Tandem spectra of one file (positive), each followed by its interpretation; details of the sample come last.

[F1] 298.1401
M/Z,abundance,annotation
57.0704,4,C4H9+
70.0656,13,C4H8N+
80.9481,4,
84.0448,5,C4H6NO+
84.0809,100,C5H10N+
85.0844,5,
86.0966,8,C5H12N+
87.0442,20,C4H7O2+
89.0599,10,C4H9O2+
110.0334,4,
116.0708,24,C5H10NO2+ (C8H10N2O3 lost)
123.0809,7,
169.0478,7,
176.0714,4,C10H10NO2+ (C3H10N2O3 lost)
178.0869,6,C10H12NO2+ (C3H8N2O3 lost)
191.1184,4,C11H15N2O+ (C2H5NO4 lost)
194.0818,9,C10H12NO3+ (C3H8N2O2 lost)
207.1130,20,C11H15N2O2+ (C2H5NO3 lost)
208.1170,6,
221.0925,6,C11H13N2O3+ (C2H7NO2 lost)
222.0767,12,C11H12NO4+ (C2H8N2O lost)
234.1240,32,C12H16N3O2+ (CH2O2 + H2O lost)
239.0884,5,
252.1343,34,C12H18N3O3+ (CH2O2 lost)
253.1392,4,
254.9729,5,
264.0866,24,
298.1401,11,precursor
Annotation: Composition C13H20N3O5+; not identified further. This scan alone may not settle the call. (p = 0.92). Retention 52 s.
Chance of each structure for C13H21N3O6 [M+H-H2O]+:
Trofinetide, CC1(C(=O)NC(CCC(=O)O)C(=O)O)CCCN1C(=O)CN, p=0.30
other, p=0.70

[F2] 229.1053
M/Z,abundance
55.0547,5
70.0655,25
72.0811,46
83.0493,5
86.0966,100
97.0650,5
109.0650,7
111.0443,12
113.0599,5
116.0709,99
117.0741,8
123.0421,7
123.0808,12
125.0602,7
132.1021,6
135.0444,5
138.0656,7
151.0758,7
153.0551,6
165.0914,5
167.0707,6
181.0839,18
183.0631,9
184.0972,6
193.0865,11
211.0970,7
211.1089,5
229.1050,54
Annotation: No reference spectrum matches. No formula scored well. Small ions: 153.0551 C8H9O3+, 111.0443 C6H7O2+, 109.0650 C7H9O+, 86.0966 C5H12N+, 72.0811 C4H10N+, 70.0655 C4H8N+. Commonly read as 86.0966 (leucine or isoleucine immonium), 70.0655 (proline immonium), though other structures fit. Retention 53 s.

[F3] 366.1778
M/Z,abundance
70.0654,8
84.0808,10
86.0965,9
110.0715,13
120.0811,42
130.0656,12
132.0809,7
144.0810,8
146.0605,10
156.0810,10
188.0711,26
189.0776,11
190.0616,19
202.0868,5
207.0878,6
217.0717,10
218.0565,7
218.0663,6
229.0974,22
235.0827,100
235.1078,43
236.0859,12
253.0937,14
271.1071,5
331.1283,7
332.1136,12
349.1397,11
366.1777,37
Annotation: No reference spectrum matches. Candidate ion formulas, none certain: C16H24N5O5+ (92% of fragment height). Small ions: 156.0810 C11H10N+, 144.0810 C10H10N+, 132.0809 C9H10N+, 130.0656 C9H8N+, 120.0811 C8H10N+, 110.0715 C5H8N3+, 86.0965 C5H12N+, 84.0808 C5H10N+, 70.0654 C4H8N+. Commonly read as 120.0811 (phenylalanine immonium), though other structures fit. Retention 53 s.

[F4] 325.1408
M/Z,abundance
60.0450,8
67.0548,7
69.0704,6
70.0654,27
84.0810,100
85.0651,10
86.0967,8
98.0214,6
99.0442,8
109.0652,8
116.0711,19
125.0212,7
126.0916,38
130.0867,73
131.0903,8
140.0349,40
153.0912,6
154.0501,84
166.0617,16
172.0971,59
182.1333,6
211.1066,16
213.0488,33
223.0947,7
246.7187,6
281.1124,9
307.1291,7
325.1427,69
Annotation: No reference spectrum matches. Candidate ion formulas, none certain: C15H21N2O6+ (77% of fragment height). Top candidate: [M+H]+ of C15H20N2O6. Assuming C15H21N2O6+: fragment formulas: 307.1291 C15H19N2O5+, 172.0971 C8H14NO3+, 154.0501 C7H8NO3+, 153.0912 C9H13O2+, 140.0349 C6H6NO3+, 130.0867 C6H12NO2+, 126.0916 C7H12NO+, 116.0711 C5H10NO2+, 109.0652 C7H9O+, 99.0442 C5H7O2+, 86.0967 C5H12N+, 85.0651 C5H9O+, 84.0810 C5H10N+, 70.0654 C4H8N+, 69.0704 C5H9+, 67.0548 C5H7+, 60.0450 C2H6NO+. Retention 53 s.

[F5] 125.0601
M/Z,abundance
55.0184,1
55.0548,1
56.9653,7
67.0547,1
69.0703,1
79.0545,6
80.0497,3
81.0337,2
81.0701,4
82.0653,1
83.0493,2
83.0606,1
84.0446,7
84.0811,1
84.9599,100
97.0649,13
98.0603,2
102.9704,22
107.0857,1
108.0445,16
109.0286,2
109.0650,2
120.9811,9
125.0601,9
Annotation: Composition C7H9O2+; not identified further. Some main peaks are unassigned, so the spectrum may be mixed. Retention 54 s.

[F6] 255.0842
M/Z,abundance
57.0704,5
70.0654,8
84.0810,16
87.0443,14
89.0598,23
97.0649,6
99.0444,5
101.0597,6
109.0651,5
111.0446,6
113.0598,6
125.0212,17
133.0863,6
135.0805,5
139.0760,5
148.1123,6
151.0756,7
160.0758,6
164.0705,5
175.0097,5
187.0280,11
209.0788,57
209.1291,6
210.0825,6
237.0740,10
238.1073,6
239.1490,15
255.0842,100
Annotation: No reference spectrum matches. No formula scored well. Neutral losses: H2O to 237.0740, CH2O2 to 209.0788. Small ions: 139.0760 C8H11O2+, 133.0863 C6H13O3+, 113.0598 C6H9O2+, 111.0446 C6H7O2+, 109.0651 C7H9O+, 101.0597 C5H9O2+, 99.0444 C5H7O2+, 97.0649 C6H9O+, 89.0598 C4H9O2+, 87.0443 C4H7O2+, 84.0810 C5H10N+, 70.0654 C4H8N+, 57.0704 C4H9+. Commonly read as 89.0598 (polyethylene glycol unit), 84.0810 (lysine or pipecolate immonium), though other structures fit. Retention 55 s.

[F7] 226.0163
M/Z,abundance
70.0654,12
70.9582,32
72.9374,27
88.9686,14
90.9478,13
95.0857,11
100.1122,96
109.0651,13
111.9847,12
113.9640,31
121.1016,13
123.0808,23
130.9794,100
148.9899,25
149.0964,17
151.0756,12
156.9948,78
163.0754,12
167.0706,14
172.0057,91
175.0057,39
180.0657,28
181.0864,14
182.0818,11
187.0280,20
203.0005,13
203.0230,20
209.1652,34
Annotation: Likely iron adduct ion: FeC8H12NO3+. (p = 0.86). Retention 56 s.

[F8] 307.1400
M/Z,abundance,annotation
72.0811,9,C4H10N+
83.0494,6,C5H7O+
84.0809,10,C5H10N+
86.0965,8,C5H12N+
95.0855,6,C7H11+
97.0650,9,C6H9O+
99.0442,8,C5H7O2+
101.0600,19,C5H9O2+
103.0390,9,C4H7O3+
104.0531,6,
109.0651,9,C7H9O+ (C7H10N4O3 lost)
111.0442,9,C6H7O2+ (C8H12N4O2 lost)
113.0600,10,C6H9O2+ (C8H10N4O2 lost)
116.0709,9,C5H10NO2+ (C9H9N3O2 lost)
123.0806,11,
150.0667,8,C7H8N3O+ (C7H11NO3 lost)
155.0707,7,C8H11O3+ (C6H8N4O lost)
167.0704,7,C9H11O3+ (C5H8N4O lost)
169.0864,6,C9H13O3+ (C5H6N4O lost)
183.1019,9,C10H15O3+ (C4H4N4O lost)
185.0813,11,C9H13O4+ (C5H6N4 lost)
202.0981,56,C11H12N3O+ (C3H7NO3 lost)
204.1134,12,C11H14N3O+ (C3H5NO3 lost)
220.1086,7,C11H14N3O2+ (C3H5NO2 lost)
247.1190,6,C12H15N4O2+ (C2H4O2 lost)
265.1297,13,C12H17N4O3+ (C2H2O lost)
289.1292,11,C14H17N4O3+ (H2O lost)
307.1406,100,precursor
Annotation: Tentative composition C14H19N4O4+. This scan alone may not settle the call. (p = 0.81). Retention 56 s.

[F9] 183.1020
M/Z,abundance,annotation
56.9427,3,
67.0546,3,
72.9374,8,
81.0700,2,
90.9477,4,
93.0700,2,
95.0856,33,C7H11+ (C3H4O3 lost)
96.0889,2,
97.0649,4,C6H9O+ (C4H6O2 lost)
109.1014,4,
113.9639,73,
114.9678,2,
119.0858,8,C9H11+ (CH2O2 + H2O lost)
121.0650,2,
121.1015,5,
123.0807,100,
124.0841,9,
125.0600,9,C7H9O2+ (C3H6O lost)
131.9746,24,
137.0601,2,
137.0965,14,
138.0996,1,
141.9589,17,
147.0807,4,
159.9693,12,
165.0913,6,C10H13O2+ (H2O lost)
167.0705,4,C9H11O3+ (CH4 lost)
183.1021,5,precursor
Annotation: Ion C10H15O3+, likely [M+H]+ of C10H14O3; structure open. (p = 0.79). Retention 56 s.

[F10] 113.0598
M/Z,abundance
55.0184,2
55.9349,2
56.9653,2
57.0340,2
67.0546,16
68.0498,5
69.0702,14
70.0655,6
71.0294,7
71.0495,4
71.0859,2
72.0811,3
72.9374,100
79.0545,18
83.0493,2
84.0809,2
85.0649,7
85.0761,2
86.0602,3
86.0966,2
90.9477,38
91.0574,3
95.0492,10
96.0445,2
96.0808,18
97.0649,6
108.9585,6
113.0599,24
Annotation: Tentative composition C6H9O2+. This scan alone may not settle the call. Some main peaks are unassigned, so the spectrum may be mixed. Retention 58 s.

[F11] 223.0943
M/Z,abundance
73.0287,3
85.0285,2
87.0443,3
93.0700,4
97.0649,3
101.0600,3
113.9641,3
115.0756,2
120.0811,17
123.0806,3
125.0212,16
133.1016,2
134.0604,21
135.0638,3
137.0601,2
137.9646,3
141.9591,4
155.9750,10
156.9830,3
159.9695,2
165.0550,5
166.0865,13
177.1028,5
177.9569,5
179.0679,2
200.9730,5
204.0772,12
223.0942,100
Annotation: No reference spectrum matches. No formula scored well. Small ions: 120.0811 C8H10N+, 115.0756 C6H11O2+, 101.0600 C5H9O2+, 97.0649 C6H9O+, 93.0700 C7H9+, 87.0443 C4H7O2+, 85.0285 C4H5O2+, 73.0287 C3H5O2+. Commonly read as 120.0811 (phenylalanine immonium), though other structures fit. Retention 59 s.

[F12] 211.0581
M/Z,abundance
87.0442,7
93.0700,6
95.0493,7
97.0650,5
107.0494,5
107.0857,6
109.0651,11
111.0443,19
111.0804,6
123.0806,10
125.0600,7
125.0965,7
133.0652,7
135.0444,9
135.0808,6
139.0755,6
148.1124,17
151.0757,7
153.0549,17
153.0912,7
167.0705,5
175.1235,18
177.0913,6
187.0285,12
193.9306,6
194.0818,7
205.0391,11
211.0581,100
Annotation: Composition C8H12NaO5+; not identified further. Another ion of the same compound would help confirm this. Retention 59 s.

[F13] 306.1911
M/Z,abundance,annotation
70.0655,41,
83.0493,23,C5H7O+
84.0809,53,
85.0287,22,C4H5O2+
95.0492,22,C6H7O+
97.0649,71,C6H9O+
99.0442,30,C5H7O2+
100.0759,22,
101.0599,100,C5H9O2+
104.0531,27,
109.0650,51,C7H9O+ (C7H19NO5 lost)
113.0599,49,C6H9O2+ (C8H19NO4 lost)
115.0756,84,C6H11O2+ (C8H17NO4 lost)
116.0709,26,
123.0807,38,
127.0395,37,C6H7O3+ (C8H21NO3 lost)
127.0756,26,C7H11O2+ (C7H17NO4 lost)
129.0549,30,C6H9O3+ (C8H19NO3 lost)
139.0759,25,C8H11O2+ (C6H17NO4 lost)
141.0549,34,C7H9O3+ (C7H19NO3 lost)
151.0757,26,C9H11O2+ (C5H17NO4 lost)
169.0863,58,
185.0814,38,
202.0980,98,
247.1199,30,
265.1303,26,
273.0971,29,
289.1287,28,
Annotation: Tentative composition C14H28NO6+. (p = 0.56). Retention 60 s.

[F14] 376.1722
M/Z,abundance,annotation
70.0291,18,C3H4NO+
70.0655,11,C4H8N+
74.0239,8,C2H4NO2+
84.0445,51,C4H6NO+
84.0809,17,C5H10N+
86.0966,89,C5H12N+
87.0997,8,
88.0395,10,C3H6NO2+
102.0551,66,C4H8NO2+
114.0917,24,C6H12NO+
130.0503,25,C5H8NO3+
132.1023,26,C6H14NO2+
147.0771,9,C5H11N2O3+
151.0391,45,C8H7O3+
154.0502,13,C7H8NO3+
182.0453,26,C8H8NO4+ (C7H18N2O4 lost)
197.1291,13,C10H17N2O2+ (C5H9NO6 lost)
199.0723,17,C8H11N2O4+ (C7H15NO4 lost)
201.1241,21,C9H17N2O3+ (C6H9NO5 lost)
215.1388,12,C10H19N2O3+ (C5H7NO5 lost)
217.0821,100,C8H13N2O5+ (C7H13NO3 lost)
220.2684,7,
227.0666,9,C9H11N2O5+ (C6H15NO3 lost)
243.1352,7,C11H19N2O4+ (C4H7NO4 lost)
245.0769,81,C9H13N2O6+ (C6H13NO2 lost)
247.1288,8,C10H19N2O5+ (C5H7NO3 lost)
294.1454,9,C14H20N3O4+ (CH6O4 lost)
312.1560,8,C14H22N3O5+ (CH2O2 + H2O lost)
Annotation: [M+H]+ of C15H25N3O8; a weak lead is Asp-Glu-Leu, CC(C)CC(NC(=O)C(CCC(=O)O)NC(=O)C(N)CC(=O)O)C(=O)O or something close to it. (p = 0.50). Retention 61 s.
Chance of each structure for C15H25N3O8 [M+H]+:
Asp-Glu-Ile, CCC(C)C(NC(=O)C(CCC(=O)O)NC(=O)C(N)CC(=O)O)C(=O)O, p=0.09
Asp-Glu-Leu, CC(C)CC(NC(=O)C(CCC(=O)O)NC(=O)C(N)CC(=O)O)C(=O)O, p=0.08
other, p=0.83

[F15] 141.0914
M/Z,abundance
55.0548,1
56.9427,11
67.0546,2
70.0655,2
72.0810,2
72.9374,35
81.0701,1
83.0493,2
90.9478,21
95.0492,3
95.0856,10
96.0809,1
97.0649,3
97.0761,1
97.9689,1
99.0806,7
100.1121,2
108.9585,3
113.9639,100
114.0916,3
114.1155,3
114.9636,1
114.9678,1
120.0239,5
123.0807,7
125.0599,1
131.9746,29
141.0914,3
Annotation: Ion C8H13O2+, likely [M+H]+ of C8H12O2; structure open. Some main peaks are unassigned, so the spectrum may be mixed. Retention 61 s.

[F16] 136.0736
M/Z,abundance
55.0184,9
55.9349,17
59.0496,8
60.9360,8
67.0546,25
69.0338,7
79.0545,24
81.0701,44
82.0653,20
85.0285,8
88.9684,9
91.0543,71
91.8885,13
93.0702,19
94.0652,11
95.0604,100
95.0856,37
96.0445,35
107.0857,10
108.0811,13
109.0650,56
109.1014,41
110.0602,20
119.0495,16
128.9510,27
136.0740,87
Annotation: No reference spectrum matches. No formula scored well. Small ions: 95.0604 C5H7N2+, 94.0652 C6H8N+, 82.0653 C5H8N+, 81.0701 C6H9+, 69.0338 C4H5O+, 67.0546 C5H7+, 59.0496 C3H7O+, 55.0184 C3H3O+. Retention 62 s.

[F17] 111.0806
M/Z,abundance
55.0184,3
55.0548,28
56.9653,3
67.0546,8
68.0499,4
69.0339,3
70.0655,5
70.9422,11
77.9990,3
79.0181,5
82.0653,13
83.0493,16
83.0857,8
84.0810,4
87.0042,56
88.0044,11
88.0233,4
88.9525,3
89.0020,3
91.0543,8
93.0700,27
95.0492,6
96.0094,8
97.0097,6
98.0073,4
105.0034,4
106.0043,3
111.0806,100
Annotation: Tentative composition C7H11O+. Retention 64 s.

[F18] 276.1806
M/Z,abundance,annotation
74.0967,100,C4H12N+
95.0493,12,C6H7O+ (C7H19NO4 lost)
95.0857,11,C7H11+ (C6H15NO5 lost)
97.0650,37,C6H9O+ (C7H17NO4 lost)
99.0442,13,C5H7O2+ (C8H19NO3 lost)
109.0649,33,C7H9O+ (C6H17NO4 lost)
111.0807,17,C7H11O+ (C6H15NO4 lost)
115.0759,18,C6H11O2+ (C7H15NO3 lost)
125.0602,13,C7H9O2+ (C6H17NO3 lost)
127.0759,17,C7H11O2+ (C6H15NO3 lost)
135.0443,11,C8H7O2+ (C5H19NO3 lost)
137.0604,20,C8H9O2+ (C5H17NO3 lost)
139.0760,24,C8H11O2+ (C5H15NO3 lost)
141.0552,14,C7H9O3+ (C6H17NO2 lost)
151.0757,13,C9H11O2+ (C4H15NO3 lost)
153.0551,16,
153.0916,21,
155.0706,29,
167.0707,18,
169.0862,11,
181.0867,15,C10H13O3+ (C3H13NO2 lost)
185.0812,16,
195.0662,13,
195.1022,14,C11H15O3+ (C2H11NO2 lost)
197.0816,22,
201.0767,19,
213.1126,15,C11H17O4+ (C2H9NO lost)
241.1077,19,
Annotation: Tentative composition C13H26NO5+. This scan alone may not settle the call. (p = 0.69). Retention 65 s.

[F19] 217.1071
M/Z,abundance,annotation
85.0285,7,C4H5O2+ (C6H12O3 lost)
93.0700,11,C7H9+ (C3H8O5 lost)
95.0492,25,C6H7O+ (C4H10O4 lost)
95.0856,33,C7H11+ (C3H6O5 lost)
97.0649,27,C6H9O+ (C4H8O4 lost)
99.0441,22,C5H7O2+ (C5H10O3 lost)
101.0599,16,C5H9O2+ (C5H8O3 lost)
103.0392,8,C4H7O3+ (C6H10O2 lost)
109.0651,14,C7H9O+ (C3H8O4 lost)
111.0806,28,C7H11O+ (C3H6O4 lost)
113.0599,12,C6H9O2+ (C4H8O3 lost)
119.0858,13,C9H11+ (CH6O5 lost)
121.1015,7,
123.0441,10,C7H7O2+ (C3H10O3 lost)
123.0807,100,
125.0598,12,C7H9O2+ (C3H8O3 lost)
127.0760,10,C7H11O2+ (C3H6O3 lost)
137.0966,9,
139.0757,26,C8H11O2+ (C2H6O3 lost)
141.0550,50,C7H9O3+ (C3H8O2 lost)
153.0914,11,C9H13O2+ (CH2O2 + H2O lost)
155.0705,39,C8H11O3+ (C2H6O2 lost)
165.0911,11,
181.0862,10,C10H13O3+ (2 H2O lost)
183.0658,6,C9H11O4+ (CH6O lost)
183.1020,59,
199.0967,10,C10H15O4+ (H2O lost)
201.0763,30,C9H13O5+ (CH4 lost)
Annotation: Ion C10H17O5+, likely [M+H]+ of C10H16O5; structure open. (p = 0.85). Retention 65 s.

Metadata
Species: Mus musculus
MS platform: Q Exactive
Preparation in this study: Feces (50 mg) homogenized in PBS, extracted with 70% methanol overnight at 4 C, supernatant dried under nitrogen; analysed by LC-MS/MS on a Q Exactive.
This injection: treatment: mono-colonized with Bacteroides uniformis; material: feces
Data set: Mono-Colonized GF Reporter Mice
